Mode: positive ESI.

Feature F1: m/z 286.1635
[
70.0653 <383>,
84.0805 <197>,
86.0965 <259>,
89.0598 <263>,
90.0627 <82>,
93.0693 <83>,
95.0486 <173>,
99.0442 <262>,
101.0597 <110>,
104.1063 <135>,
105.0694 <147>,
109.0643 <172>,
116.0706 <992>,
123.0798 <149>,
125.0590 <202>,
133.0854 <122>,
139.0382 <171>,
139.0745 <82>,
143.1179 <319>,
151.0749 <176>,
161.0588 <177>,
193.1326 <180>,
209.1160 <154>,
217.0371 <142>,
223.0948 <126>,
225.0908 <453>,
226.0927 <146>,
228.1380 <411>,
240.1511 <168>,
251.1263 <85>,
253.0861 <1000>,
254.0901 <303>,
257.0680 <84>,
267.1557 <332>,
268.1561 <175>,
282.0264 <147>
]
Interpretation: Ion formula probably C14H24NO5+. This scan alone may not settle the call. tR 1.5 min.

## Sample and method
Source given for the study: environmental samples
Mass spectrometer: Q Exactive
Preparation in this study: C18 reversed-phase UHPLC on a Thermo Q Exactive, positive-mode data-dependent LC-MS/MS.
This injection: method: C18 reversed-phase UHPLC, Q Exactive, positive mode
Study: EMP 500 Metabolomics
